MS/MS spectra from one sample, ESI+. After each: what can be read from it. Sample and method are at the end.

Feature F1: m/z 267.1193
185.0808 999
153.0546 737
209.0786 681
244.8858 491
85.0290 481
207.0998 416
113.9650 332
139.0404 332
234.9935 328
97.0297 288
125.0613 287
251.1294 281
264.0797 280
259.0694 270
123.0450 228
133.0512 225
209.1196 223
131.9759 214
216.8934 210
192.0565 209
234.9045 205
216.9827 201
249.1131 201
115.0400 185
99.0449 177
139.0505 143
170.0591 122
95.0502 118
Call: By mass alone: 133.0512 C6H5N4+, 99.0449 C5H7O2+, 85.0290 C4H5O2+. It comes off at 1.6 min.

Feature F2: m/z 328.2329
283.1749 999 "C12H27O7+ (C2H7N lost)"
89.0602 633 "C4H9O2+"
133.0859 433 "C6H13O3+ (C8H21NO4 lost)"
172.0963 271 "C8H14NO3+ (C6H20O4 lost)"
139.0389 269 "C7H7O3+ (C7H27NO4 lost)"
229.1544 191
87.0454 179
177.1142 173 "C11H15NO+•"
123.0451 168 "C7H7O2+"
284.1826 158
116.0721 156
197.0143 129
242.0358 117
227.0250 65
251.0414 54
163.0405 51
86.0973 49
264.8776 47
151.0403 45
99.0451 41 "C5H7O2+"
247.0645 41
127.0400 40 "C6H7O3+"
209.0830 39
185.0830 39
268.1559 38
250.1460 37
151.0769 35
257.0479 35
Call: Tentative composition C14H34NO7+. This scan alone may not settle the call. It comes off at 1.6 min.

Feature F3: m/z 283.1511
283.1508 999 "C13H24NaO5+ precursor"
89.0602 205 "C4H9O2+ (C9H15NaO3 lost)"
133.0860 105 "C6H13O3+ (C7H11NaO2 lost)"
253.0855 76
225.1130 72
265.1413 56 "C13H22NaO4+ (H2O lost)"
216.0316 27
225.0924 26
267.1579 23
161.0597 23
177.1139 21
265.1086 19
239.0523 16
231.0456 16
239.1518 15
247.1364 15
99.0452 14
95.0867 14
224.1664 13
95.0505 13
266.1474 13
139.0395 11 "C7H7O3+ (C6H17NaO2 lost)"
139.0766 8
123.1179 8
144.0120 8
165.0918 7
221.0613 7
255.0331 7
Call: Tentative composition C13H24NaO5+. It comes off at 1.6 min.

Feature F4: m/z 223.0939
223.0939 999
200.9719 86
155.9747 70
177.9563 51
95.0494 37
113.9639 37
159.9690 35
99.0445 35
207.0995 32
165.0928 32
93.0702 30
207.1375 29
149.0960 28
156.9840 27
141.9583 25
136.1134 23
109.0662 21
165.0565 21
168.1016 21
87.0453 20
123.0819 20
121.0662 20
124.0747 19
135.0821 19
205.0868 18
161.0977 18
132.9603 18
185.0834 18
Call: Tentative composition C10H16NaO4+. This scan alone may not settle the call. It comes off at 1.7 min.

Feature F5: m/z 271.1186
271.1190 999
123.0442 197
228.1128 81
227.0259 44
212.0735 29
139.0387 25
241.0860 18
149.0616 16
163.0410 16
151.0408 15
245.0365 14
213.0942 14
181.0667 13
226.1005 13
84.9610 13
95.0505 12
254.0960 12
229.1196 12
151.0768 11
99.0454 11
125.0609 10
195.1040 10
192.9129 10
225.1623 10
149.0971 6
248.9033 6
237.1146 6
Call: Neutral losses: HNCO to 228.1128. Tentative formulas, best first: C14H15N4O2+, score 0.83. Top candidate: [M+H]+ of C14H14N4O2. If C14H15N4O2+: fragments: 228.1128 C13H14N3O+, 125.0609 C7H9O2+, 123.0442 C7H7O2+. It comes off at 1.7 min.

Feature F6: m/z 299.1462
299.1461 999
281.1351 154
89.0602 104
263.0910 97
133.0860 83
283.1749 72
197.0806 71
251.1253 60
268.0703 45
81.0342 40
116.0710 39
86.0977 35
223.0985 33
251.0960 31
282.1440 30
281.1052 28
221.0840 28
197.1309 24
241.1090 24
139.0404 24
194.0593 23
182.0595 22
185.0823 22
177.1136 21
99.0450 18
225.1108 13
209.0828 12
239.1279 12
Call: Neutral losses: H2O to 281.1351. By mass alone: 133.0860 C6H13O3+, 116.0710 C5H10NO2+, 89.0602 C4H9O2+, 81.0342 C5H5O+. Often a marker: 133.0860 (polyethylene glycol unit), 89.0602 (polyethylene glycol unit); isomers are possible. It comes off at 1.7 min.

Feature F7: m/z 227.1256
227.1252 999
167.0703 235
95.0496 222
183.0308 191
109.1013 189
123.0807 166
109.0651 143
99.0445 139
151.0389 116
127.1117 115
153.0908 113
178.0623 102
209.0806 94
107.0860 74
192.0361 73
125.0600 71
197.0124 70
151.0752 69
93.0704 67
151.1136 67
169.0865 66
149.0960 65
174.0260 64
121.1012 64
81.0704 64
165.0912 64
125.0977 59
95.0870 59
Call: The ion is C10H20NaO4+. May be an in-source fragment. It comes off at 1.7 min.

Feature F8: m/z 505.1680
203.0525 999 "C6H12NaO6+"
505.1677 786 "C23H30NaO11+ precursor"
325.1041 190 "C17H18NaO5+ (C6H12O6 lost)"
185.0808 130 "C9H13O4+"
137.0597 129 "C8H9O2+"
204.0588 67
184.1716 49
Call: Tentatively Hovetrichoside A, COc1cc(C(CO)C(OC2OC(CO)C(O)C(O)C2O)c2ccc(O)c(OC)c2)ccc1O or a related isomer (C23H30O11, [M+Na]+). Likely class: Stilbenes. It comes off at 1.7 min.
Candidates for C23H30O11 [M+Na]+, with the chance of each: 0.61 Hovetrichoside A, COc1cc(C(CO)C(OC2OC(CO)C(O)C(O)C2O)c2ccc(O)c(OC)c2)ccc1O; 0.39 something else

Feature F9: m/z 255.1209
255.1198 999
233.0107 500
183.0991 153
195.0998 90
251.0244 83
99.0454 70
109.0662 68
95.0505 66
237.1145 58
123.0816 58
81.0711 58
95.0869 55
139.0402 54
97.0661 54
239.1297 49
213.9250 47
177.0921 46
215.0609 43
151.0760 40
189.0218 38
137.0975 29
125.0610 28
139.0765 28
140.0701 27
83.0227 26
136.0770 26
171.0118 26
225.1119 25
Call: Tentative composition C11H20NaO5+. Another ion of the same compound would help confirm this. It comes off at 1.7 min.

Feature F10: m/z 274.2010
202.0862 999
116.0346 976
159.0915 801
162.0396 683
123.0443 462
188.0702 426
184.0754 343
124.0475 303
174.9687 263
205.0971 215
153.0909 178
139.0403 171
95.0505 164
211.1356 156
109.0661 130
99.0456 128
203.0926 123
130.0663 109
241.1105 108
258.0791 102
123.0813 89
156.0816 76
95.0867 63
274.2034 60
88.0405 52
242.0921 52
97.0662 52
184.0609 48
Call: By mass alone: 159.0915 C10H11N2+, 116.0346 C4H6NO3+. Often a marker: 159.0915 (tryptophan immonium); isomers are possible. It comes off at 1.7 min.

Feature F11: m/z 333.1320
167.0702 999 "C9H11O3+ (C9H10O3 lost)"
137.0598 861 "C8H9O2+ (C10H12O4 lost)"
303.1418 236
168.0736 117
138.0632 77
288.0977 62
139.0392 43 "C7H7O3+ (C11H14O3 lost)"
Call: The ion is C18H21O6+. This scan alone may not settle the call. It comes off at 1.7 min.

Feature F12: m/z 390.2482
149.0233 999 "C8H5O3+"
102.0917 773 "C5H12NO+"
390.2483 480 "C19H36NO7+ precursor"
213.1121 118 "C11H17O4+ (C8H19NO3 lost)"
123.1170 115 "C9H15+"
167.0338 112 "C8H7O4+"
167.0703 73 "C9H11O3+"
150.0267 57
103.0951 47
163.0754 46 "C10H11O2+"
81.0705 37
128.1071 37
195.1016 36
84.0813 32
161.0599 31
Call: Likely formula C19H35NO7 ([M+H]+, ion C19H36NO7+). It comes off at 1.7 min.
Candidates for C19H35NO7 [M+H]+, with the chance of each: 0.13 CC1(C)CC(OC(=O)CCC(=O)OCCOCCO)CC(C)(C)N1CCO (in silico); 0.87 something else

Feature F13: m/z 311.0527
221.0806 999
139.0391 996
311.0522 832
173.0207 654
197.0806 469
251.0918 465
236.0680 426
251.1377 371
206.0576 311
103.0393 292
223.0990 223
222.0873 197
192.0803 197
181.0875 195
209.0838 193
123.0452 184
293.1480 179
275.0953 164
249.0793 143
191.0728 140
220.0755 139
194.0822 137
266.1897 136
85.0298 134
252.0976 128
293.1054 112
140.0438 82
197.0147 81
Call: The ion is C15H12NaO6+. Another ion of the same compound would help confirm this. It comes off at 1.8 min.

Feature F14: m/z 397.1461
397.1460 999 "C17H26NaO9+ precursor"
235.0935 136 "C11H16NaO4+ (C6H10O5 lost)"
167.0702 117 "C9H11O3+"
234.0861 106 "C11H15NaO4+•"
185.0421 38 "C6H10NaO5+"
185.0806 27 "C9H13O4+"
140.0683 24
184.0761 19
236.1004 16
104.1084 15
345.1362 12
153.0558 8 "C8H9O3+"
367.1385 7 "C16H24NaO8+ (CH2O lost)"
139.0397 7 "C7H7O3+"
Call: Likely formula C17H26O9 ([M+Na]+, ion C17H26NaO9+). It comes off at 1.8 min.
Candidates for C17H26O9 [M+Na]+, with the chance of each: 0.25 Dihydrosyringin, COc1cc(CCCO)cc(OC)c1OC1OC(CO)C(O)C(O)C1O; 0.75 something else

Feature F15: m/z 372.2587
327.2010 999 "C14H31O8+ (C2H7N lost)"
89.0602 944 "C4H9O2+"
133.0860 897 "C6H13O3+"
177.1120 280 "C8H17O4+ (C8H21NO4 lost)"
328.2046 158
134.0893 114
185.0806 112 "C9H13O4+ (C7H25NO4 lost)"
239.1517 58
283.1796 57
221.1413 56
90.0644 48
87.0453 47
178.1176 41
Call: Likely formula C16H34O8 ([M+NH4]+, ion C16H38NO8+). It comes off at 1.8 min.
Candidates for C16H34O8 [M+NH4]+, with the chance of each: 0.30 CCOCCOCCOCCOCCOCCOCCOCCO; 0.05 CCC(O)COCCOCCOCCOCCOCCOCCO; 0.65 something else

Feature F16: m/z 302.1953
137.0597 999 "C8H9O2+ (C7H19NO3 lost)"
102.0917 832 "C5H12NO+"
302.1960 632 "C15H28NO5+ precursor"
143.1178 594
151.0389 436 "C8H7O3+ (C7H21NO2 lost)"
123.1171 272 "C9H15+ (C6H13NO5 lost)"
171.1126 258
123.0443 179 "C7H7O2+ (C8H21NO3 lost)"
172.1353 147
86.0970 147 "C5H12N+"
242.1740 125
139.0390 103 "C7H7O3+ (C8H21NO2 lost)"
147.0439 99 "C9H7O2+ (C6H21NO3 lost)"
81.0712 85
271.1006 84
95.0505 79
288.1036 68
151.0774 65
106.0879 59
138.0645 59
153.0564 57
88.0770 56
99.0454 55
154.1246 55
165.0567 54
163.0406 53
275.0612 53
211.0774 53
Call: Tentative composition C15H28NO5+. This scan alone may not settle the call. It comes off at 1.8 min.

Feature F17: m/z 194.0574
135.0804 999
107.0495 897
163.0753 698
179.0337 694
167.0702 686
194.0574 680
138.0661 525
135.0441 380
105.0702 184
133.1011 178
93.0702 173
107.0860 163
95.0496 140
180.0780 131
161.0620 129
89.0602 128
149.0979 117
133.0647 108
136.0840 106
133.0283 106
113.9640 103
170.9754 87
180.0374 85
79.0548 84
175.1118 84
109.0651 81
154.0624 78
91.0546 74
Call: By mass alone: 138.0661 C6H8N3O+, 95.0496 C6H7O+, 91.0546 C7H7+, 89.0602 C4H9O2+, 79.0548 C6H7+. It comes off at 1.9 min.

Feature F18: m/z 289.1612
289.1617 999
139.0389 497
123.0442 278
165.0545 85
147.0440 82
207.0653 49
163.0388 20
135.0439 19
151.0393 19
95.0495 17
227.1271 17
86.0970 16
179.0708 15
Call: Unassigned. It comes off at 1.9 min.

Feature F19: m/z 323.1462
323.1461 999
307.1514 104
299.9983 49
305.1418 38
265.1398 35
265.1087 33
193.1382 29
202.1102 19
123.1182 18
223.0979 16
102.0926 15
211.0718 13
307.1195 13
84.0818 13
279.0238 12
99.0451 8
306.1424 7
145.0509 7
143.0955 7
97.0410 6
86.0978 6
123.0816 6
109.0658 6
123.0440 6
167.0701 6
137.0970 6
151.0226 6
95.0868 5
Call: By mass alone: 145.0509 C7H5N4+, 123.0440 C7H7O2+. It comes off at 1.9 min.

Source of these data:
Listed for the study as a whole: Homo sapiens, environmental samples
Acquired on: Orbitrap (Q-Exactive)
Preparation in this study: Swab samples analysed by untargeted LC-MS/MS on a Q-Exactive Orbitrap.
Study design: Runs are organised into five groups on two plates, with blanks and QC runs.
Material: swab
